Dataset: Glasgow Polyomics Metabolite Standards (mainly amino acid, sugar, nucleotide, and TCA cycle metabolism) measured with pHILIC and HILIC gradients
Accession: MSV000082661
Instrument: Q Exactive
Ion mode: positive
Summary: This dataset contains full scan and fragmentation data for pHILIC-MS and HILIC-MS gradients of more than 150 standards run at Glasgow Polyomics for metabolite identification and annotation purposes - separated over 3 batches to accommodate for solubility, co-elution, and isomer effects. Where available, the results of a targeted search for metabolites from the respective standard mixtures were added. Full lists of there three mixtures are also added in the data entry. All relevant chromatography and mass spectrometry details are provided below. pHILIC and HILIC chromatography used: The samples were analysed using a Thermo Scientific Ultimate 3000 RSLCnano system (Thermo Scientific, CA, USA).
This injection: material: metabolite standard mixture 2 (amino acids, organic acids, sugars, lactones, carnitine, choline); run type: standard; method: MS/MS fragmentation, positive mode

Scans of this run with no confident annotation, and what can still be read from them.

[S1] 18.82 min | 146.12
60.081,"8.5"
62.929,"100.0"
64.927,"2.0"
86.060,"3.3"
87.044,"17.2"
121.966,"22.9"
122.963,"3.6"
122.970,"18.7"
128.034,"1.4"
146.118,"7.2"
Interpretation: No annotation.

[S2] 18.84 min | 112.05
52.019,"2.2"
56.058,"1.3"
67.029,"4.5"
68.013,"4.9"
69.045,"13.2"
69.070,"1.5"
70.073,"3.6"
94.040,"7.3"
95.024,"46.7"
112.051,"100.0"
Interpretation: Low-mass fragments fit 95.024 C4H3N2O+, 94.040 C4H4N3+, 69.045 C3H5N2+, 68.013 C3H2NO+, 67.029 C3H3N2+.

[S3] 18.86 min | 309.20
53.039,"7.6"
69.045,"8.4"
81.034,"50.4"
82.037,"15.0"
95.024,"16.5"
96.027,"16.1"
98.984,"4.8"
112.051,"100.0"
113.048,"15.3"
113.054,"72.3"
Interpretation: Low-mass fragments fit 112.051 C4H6N3O+, 95.024 C4H3N2O+, 81.034 C5H5O+, 69.045 C3H5N2+, 53.039 C4H5+.

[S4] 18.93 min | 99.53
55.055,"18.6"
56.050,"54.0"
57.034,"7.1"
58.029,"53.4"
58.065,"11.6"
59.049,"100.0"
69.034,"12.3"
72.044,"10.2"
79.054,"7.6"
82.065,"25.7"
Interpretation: Unassigned.

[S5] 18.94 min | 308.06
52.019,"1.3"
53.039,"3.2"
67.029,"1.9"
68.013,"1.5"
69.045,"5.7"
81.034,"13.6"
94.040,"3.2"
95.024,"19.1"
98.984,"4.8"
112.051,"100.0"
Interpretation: Low-mass fragments fit 112.051 C4H6N3O+, 95.024 C4H3N2O+, 81.034 C5H5O+, 69.045 C3H5N2+.

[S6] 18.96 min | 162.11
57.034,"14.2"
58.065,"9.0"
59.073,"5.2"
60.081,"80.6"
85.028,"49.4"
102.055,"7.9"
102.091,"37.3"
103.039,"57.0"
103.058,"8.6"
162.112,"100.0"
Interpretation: Low-mass fragments fit 102.055 C4H8NO2+.

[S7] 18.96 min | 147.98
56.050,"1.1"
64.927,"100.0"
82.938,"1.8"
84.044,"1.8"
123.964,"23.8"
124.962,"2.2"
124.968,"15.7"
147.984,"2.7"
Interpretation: Reads as inorganic or metal-containing ion. Confidence 0.80.

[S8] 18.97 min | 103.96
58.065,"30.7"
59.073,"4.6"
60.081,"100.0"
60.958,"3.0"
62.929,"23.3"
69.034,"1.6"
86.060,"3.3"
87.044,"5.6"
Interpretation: Unknown.

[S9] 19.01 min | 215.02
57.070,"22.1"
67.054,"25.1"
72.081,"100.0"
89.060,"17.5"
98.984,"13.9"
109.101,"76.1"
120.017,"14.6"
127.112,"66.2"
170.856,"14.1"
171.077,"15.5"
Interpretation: Low-mass fragments fit 89.060 C4H9O2+, 67.054 C5H7+.

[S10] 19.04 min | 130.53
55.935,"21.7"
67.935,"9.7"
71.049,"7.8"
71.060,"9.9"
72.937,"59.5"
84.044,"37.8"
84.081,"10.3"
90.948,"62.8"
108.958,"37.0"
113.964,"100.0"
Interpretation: Reads as inorganic or metal-containing ion. Confidence 0.80.

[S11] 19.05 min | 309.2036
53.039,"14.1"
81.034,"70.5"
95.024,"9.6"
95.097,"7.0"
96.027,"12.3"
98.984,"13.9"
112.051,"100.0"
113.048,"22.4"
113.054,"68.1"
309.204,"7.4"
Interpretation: Low-mass fragments fit 112.051 C4H6N3O+, 95.024 C4H3N2O+, 81.034 C5H5O+, 53.039 C4H5+.

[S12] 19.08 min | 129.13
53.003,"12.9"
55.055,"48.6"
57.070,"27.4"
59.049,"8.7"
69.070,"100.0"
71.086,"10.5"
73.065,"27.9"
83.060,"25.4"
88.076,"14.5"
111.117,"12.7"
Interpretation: No annotation.

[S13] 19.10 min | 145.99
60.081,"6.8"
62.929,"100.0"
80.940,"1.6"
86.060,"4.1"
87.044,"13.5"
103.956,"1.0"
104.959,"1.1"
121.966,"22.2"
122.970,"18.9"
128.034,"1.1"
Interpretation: Reads as inorganic or metal-containing ion. Confidence 0.80.

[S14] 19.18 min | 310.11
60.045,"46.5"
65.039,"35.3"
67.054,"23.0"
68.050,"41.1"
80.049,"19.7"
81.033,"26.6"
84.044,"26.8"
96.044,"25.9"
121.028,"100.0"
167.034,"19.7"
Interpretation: Low-mass fragments fit 96.044 C5H6NO+, 84.044 C4H6NO+, 81.033 C5H5O+, 80.049 C5H6N+, 68.050 C4H6N+, 67.054 C5H7+, 65.039 C5H5+, 60.045 C2H6NO+.

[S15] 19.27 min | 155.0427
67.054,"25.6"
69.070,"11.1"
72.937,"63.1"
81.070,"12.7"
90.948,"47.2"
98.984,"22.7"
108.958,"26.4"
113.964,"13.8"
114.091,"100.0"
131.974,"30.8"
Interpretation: Unassigned.
